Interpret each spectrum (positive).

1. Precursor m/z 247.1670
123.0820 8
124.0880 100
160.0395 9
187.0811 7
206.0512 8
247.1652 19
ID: Composition C12H19N6+; not identified further. A better scan would help confirm this. (p = 0.95). It comes off at 8.5 min.
Fragment ions: m/z 124.0880 C6H10N3+; m/z 247.1652 C12H19N6+ precursor

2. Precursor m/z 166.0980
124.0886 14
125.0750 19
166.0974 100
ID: Ion formula probably C8H12N3O+. It comes off at 8.8 min.

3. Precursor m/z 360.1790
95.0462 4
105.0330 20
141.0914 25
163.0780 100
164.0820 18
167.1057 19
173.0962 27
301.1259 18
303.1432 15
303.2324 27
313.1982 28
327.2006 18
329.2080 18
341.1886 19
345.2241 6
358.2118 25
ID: Ion formula probably C20H26NO5+. Another ion of the same compound would help confirm this. Much of the strong signal is not assigned to this ion. It comes off at 9.1 min.

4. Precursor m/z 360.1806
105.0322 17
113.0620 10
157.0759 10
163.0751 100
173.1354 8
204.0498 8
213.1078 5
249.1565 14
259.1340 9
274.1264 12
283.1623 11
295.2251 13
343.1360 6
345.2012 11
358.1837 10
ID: Ion formula probably C20H26NO5+. (p = 0.68). It comes off at 9.0 min.
Fragment ions: m/z 105.0322 C7H5O+; m/z 163.0751 C10H11O2+; m/z 259.1340 C16H19O3+

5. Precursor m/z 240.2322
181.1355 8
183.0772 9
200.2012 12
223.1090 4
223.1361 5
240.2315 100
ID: Ion formula probably C15H30NO+. It comes off at 9.7 min.

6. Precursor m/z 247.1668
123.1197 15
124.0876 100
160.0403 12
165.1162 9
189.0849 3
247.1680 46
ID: Composition C12H19N6+; not identified further. A better scan would help confirm this. (p = 0.94). It comes off at 8.5 min.
Fragment ions: m/z 124.0876 C6H10N3+; m/z 247.1680 C12H19N6+ precursor

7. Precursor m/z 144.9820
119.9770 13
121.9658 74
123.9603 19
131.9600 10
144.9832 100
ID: Ion formula probably C5H2N2NaS+. A better scan would help confirm this. It comes off at 9.8 min.

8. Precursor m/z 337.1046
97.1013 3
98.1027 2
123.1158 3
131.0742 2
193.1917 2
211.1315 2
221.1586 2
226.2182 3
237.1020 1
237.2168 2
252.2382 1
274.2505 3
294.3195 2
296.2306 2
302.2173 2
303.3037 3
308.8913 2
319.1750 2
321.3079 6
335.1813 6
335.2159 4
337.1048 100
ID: Ion formula probably C18H18NaO5+. A better scan would help confirm this. It comes off at 8.4 min.

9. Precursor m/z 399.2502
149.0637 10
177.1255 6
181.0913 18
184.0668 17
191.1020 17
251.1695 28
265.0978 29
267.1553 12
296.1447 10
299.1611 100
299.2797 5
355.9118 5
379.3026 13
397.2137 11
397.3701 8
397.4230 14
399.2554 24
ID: Composition C18H40O7P+; not identified further. A better scan would help confirm this. It comes off at 9.3 min.

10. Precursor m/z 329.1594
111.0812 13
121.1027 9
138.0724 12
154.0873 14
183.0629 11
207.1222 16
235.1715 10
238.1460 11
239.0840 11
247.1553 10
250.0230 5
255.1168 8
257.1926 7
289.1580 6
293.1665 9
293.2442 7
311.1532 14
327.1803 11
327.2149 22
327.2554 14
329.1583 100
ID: Low-mass fragments fit 154.0873 C8H12NO2+, 111.0812 C7H11O+. It comes off at 8.7 min.

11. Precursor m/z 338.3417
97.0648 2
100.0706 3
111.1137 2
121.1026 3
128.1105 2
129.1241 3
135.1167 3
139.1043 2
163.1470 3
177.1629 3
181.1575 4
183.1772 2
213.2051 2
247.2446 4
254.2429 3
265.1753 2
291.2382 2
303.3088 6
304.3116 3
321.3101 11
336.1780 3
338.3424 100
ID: Ion formula probably C22H44NO+. It comes off at 8.4 min.

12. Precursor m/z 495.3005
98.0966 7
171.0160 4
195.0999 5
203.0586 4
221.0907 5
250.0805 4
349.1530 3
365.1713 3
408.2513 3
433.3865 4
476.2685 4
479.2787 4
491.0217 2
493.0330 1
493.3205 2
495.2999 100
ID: Composition C29H45NaO3P+; not identified further. Another ion of the same compound would help confirm this. It comes off at 8.5 min.

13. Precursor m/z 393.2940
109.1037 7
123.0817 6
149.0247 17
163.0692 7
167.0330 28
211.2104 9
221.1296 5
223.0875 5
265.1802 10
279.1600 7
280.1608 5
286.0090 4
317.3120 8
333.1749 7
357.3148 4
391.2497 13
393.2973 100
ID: Ion formula probably C22H42NaO4+. A better scan would help confirm this. It comes off at 8.4 min.

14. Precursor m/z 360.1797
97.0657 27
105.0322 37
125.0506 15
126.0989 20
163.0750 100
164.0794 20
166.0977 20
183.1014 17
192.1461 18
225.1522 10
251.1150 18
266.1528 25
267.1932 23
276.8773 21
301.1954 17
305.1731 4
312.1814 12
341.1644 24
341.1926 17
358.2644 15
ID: Ion formula probably C20H26NO5+. Another ion of the same compound would help confirm this. (p = 0.87). It comes off at 8.9 min.
Fragment ions: m/z 97.0657 C6H9O+; m/z 105.0322 C7H5O+; m/z 163.0750 C10H11O2+; m/z 183.1014 C10H15O3+; m/z 266.1528 C18H20NO+ loss of C2H6O4

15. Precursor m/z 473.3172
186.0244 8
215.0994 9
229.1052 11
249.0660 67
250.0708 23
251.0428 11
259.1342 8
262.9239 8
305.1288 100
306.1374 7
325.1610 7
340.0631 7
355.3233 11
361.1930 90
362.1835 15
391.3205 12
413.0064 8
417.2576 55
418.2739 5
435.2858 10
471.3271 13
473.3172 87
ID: Ion C29H46O3P+, likely [M+H]+ of C29H45O3P; structure open. (p = 0.88). It comes off at 8.5 min.
Candidates for C29H45O3P [M+H]+, with the chance of each: CC(C)(C)c1ccc(OP(C)(=O)Oc2ccc(C(C)(C)C)cc2C(C)(C)C)c(C(C)(C)C)c1, p=25%; bis(2,4-ditert-butylphenyl) methyl phosphite, COP(Oc1ccc(C(C)(C)C)cc1C(C)(C)C)Oc1ccc(C(C)(C)C)cc1C(C)(C)C, p=14%; Cc1cc(C(C)(C)C)c(OP(O)Oc2ccc(C(C)(C)C)cc2C(C)(C)C)c(C(C)(C)C)c1, p=11%; other, p=50%
Fragment ions: m/z 249.0660 C13H14O3P+; m/z 305.1288 C17H22O3P+; m/z 361.1930 C21H30O3P+; m/z 417.2576 C25H38O3P+ loss of C4H8; m/z 473.3172 C29H46O3P+ precursor

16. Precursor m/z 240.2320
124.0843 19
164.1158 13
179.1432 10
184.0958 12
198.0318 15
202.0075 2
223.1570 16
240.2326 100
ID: Composition C15H30NO+; not identified further. A better scan would help confirm this. It comes off at 9.6 min.

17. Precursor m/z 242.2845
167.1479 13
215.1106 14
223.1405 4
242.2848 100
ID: Ion formula probably C16H36N+. A better scan would help confirm this. It comes off at 9.0 min.

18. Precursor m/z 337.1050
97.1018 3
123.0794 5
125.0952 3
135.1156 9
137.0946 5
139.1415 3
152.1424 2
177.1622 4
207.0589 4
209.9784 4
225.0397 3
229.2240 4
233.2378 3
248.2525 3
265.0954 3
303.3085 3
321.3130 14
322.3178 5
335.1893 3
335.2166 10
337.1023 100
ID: Ion formula probably C18H18NaO5+. A better scan would help confirm this. It comes off at 8.5 min.

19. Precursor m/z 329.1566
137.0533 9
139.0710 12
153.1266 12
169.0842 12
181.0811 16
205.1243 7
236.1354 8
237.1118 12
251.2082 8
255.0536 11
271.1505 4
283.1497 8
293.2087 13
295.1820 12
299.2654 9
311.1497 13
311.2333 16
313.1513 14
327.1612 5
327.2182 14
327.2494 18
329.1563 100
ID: Precursor loses CH2O2 to 283.1497, C6H8O6 to 153.1266. It comes off at 9.1 min.

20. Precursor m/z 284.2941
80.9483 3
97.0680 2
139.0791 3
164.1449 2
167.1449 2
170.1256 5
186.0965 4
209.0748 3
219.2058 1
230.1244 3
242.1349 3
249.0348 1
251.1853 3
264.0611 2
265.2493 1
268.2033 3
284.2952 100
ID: Ion formula probably C18H38NO+. It comes off at 8.4 min.

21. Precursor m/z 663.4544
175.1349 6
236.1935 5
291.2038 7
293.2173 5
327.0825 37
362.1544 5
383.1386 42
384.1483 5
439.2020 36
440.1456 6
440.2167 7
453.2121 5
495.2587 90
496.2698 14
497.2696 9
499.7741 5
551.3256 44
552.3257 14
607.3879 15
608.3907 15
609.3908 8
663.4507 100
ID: [M+H]+ of C42H63O4P, probably Tris(2,4-di-tert-butylphenyl)phosphate, CC(C)(C)c1ccc(OP(=O)(Oc2ccc(C(C)(C)C)cc2C(C)(C)C)Oc2ccc(C(C)(C)C)cc2C(C)(C)C)c(C(C)(C)C)c1. It comes off at 9.2 min.

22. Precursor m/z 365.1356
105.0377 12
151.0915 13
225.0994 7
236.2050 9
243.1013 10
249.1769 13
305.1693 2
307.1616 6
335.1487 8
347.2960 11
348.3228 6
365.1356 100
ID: Ion formula probably C20H22NaO5+. Another ion of the same compound would help confirm this. It comes off at 9.2 min.

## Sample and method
Instrument: maXis
Run type: blank
Title: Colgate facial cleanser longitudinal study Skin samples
Tags: Facial cleanser, skin, temporal
